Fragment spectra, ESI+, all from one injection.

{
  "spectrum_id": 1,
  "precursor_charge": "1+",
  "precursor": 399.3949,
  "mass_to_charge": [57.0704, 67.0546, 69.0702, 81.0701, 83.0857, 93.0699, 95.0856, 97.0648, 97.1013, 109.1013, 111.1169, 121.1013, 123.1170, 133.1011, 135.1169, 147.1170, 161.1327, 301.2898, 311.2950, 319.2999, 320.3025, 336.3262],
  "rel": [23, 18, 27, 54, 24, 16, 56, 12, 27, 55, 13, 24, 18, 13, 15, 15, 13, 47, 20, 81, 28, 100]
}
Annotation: By mass alone: 161.1327 C12H17+, 147.1170 C11H15+, 135.1169 C10H15+, 133.1011 C10H13+, 123.1170 C9H15+, 121.1013 C9H13+, 111.1169 C8H15+, 109.1013 C8H13+, 97.1013 C7H13+, 97.0648 C6H9O+, 95.0856 C7H11+, 93.0699 C7H9+, 83.0857 C6H11+, 81.0701 C6H9+, 69.0702 C5H9+, 67.0546 C5H7+, 57.0704 C4H9+. Ranked ion formulas (unconfirmed): C24H51N2O2+ 0.46. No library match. RT = 357 s

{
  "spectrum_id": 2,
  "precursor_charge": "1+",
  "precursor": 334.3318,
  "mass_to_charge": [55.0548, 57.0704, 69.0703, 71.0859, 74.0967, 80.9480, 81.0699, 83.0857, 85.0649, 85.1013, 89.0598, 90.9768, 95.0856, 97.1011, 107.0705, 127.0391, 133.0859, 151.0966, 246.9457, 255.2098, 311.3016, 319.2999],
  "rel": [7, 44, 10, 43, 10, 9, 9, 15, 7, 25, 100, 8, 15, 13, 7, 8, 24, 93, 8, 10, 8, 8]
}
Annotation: Tentatively 2-(2-pentadecoxyethoxy)ethanol, CCCCCCCCCCCCCCCOCCOCCO or a related isomer (C19H40O3, [M+NH4]+). RT = 360 s.
Ranked candidates for C19H40O3 [M+NH4]+: 2-(2-pentadecoxyethoxy)ethanol, CCCCCCCCCCCCCCCOCCOCCO (59%); something else (41%)
Peak formulas, by exact mass: 55.0548 = C4H7+; 57.0704 = C4H9+; 69.0703 = C5H9+; 71.0859 = C5H11+; 81.0699 = C6H9+; 83.0857 = C6H11+; 85.0649 = C5H9O+; 85.1013 = C6H13+; 95.0856 = C7H11+; 97.1011 = C7H13+; 107.0705 = C4H11O3+

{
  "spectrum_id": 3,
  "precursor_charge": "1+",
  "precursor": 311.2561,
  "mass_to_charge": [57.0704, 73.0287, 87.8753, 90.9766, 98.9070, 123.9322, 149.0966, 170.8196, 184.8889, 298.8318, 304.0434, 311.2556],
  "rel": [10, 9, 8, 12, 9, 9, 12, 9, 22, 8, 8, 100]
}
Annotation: Ion formula C17H36NaO3+; adduct and structure open. Another ion of the same compound would help confirm this. RT = 368 s

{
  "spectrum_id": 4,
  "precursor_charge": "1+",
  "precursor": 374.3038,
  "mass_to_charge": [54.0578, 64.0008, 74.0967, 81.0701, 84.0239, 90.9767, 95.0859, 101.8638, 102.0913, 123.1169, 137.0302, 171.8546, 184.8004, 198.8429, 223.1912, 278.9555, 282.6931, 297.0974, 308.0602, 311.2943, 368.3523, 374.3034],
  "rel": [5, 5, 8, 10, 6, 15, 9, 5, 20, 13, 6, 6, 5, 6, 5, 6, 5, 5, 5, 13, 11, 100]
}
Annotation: Ion formula C22H41NNaO2+; adduct and structure open. Another ion of the same compound would help confirm this. RT = 369 s

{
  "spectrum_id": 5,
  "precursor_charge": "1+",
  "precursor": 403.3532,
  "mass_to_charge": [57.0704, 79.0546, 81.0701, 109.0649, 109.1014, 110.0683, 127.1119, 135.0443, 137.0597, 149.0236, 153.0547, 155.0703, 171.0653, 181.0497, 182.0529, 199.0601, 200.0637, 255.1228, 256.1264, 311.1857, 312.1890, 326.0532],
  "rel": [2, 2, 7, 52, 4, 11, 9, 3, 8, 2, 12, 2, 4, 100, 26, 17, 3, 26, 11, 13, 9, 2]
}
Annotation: By mass alone: 153.0547 C8H9O3+, 137.0597 C8H9O2+, 127.1119 C8H15O+, 109.0649 C7H9O+, 81.0701 C6H9+. Formula: undetermined. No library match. RT = 378 s

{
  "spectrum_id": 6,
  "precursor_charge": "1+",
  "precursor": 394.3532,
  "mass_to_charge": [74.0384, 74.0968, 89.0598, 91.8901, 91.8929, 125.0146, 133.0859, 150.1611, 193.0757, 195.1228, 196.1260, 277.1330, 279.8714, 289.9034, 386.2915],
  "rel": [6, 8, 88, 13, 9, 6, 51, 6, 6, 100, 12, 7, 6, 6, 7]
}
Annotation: C21H48NO5+; most likely C21H44O5 as [M+NH4]+. No structure assigned. Class: Organooxygen compounds. This scan alone may not settle the call. RT = 397 s.
Ranked candidates for C21H44O5 [M+NH4]+: 2-[2-[2-(2-tridecoxyethoxy)ethoxy]ethoxy]ethanol, CCCCCCCCCCCCCOCCOCCOCCOCCO (14%); CCCCCCCCCCCC(C)OCCOCCOCCOCCO (in silico) (3%); something else (83%)
Peak formulas, by exact mass: 195.1228 = C8H19O5+

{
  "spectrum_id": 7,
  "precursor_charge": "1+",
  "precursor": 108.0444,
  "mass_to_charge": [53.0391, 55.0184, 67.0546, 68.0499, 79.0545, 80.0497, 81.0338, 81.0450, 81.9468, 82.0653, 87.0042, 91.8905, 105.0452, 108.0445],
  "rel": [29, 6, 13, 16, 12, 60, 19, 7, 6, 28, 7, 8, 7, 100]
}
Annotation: Ion formula C6H6NO+; adduct and structure open. This scan alone may not settle the call. RT = 399 s.
Ranked candidates: 3-amino-4-hydroxycyclohexa-2,5-dien-1-one, NC1=CC(=O)C=CC1O as [M+H-H2O]+ (21%); Pyridine-3-carbaldehyde, O=Cc1cccnc1 as [M+H]+ (4%); something else (75%)
Peak formulas, by exact mass: 53.0391 = C4H5+ (C2HNO lost); 55.0184 = C3H3O+ (C3H3N lost); 80.0497 = C5H6N+ (CO lost); 81.0338 = C5H5O+ (HCN lost); 108.0445 = C6H6NO+ precursor

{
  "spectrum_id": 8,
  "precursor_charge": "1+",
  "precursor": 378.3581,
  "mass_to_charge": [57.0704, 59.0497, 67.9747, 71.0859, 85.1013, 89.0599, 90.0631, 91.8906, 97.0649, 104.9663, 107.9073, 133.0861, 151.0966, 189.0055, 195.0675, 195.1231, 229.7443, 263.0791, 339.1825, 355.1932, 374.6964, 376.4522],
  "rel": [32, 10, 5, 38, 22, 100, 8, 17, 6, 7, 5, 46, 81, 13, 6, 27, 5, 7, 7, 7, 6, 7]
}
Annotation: Tentatively 2-[2-(2-pentadecoxyethoxy)ethoxy]ethanol, CCCCCCCCCCCCCCCOCCOCCOCCO or a related isomer (C21H44O4, [M+NH4]+). Class: Organooxygen compounds. RT = 409 s.
Ranked candidates for C21H44O4 [M+NH4]+: 2-[2-(2-pentadecoxyethoxy)ethoxy]ethanol, CCCCCCCCCCCCCCCOCCOCCOCCO (66%); something else (34%)
Peak formulas, by exact mass: 57.0704 = C4H9+; 59.0497 = C3H7O+; 71.0859 = C5H11+; 85.1013 = C6H13+; 97.0649 = C6H9O+; 151.0966 = C6H15O4+

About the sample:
Organism or sample type: Homo sapiens
Instrument: Q Exactive
Material: human milk
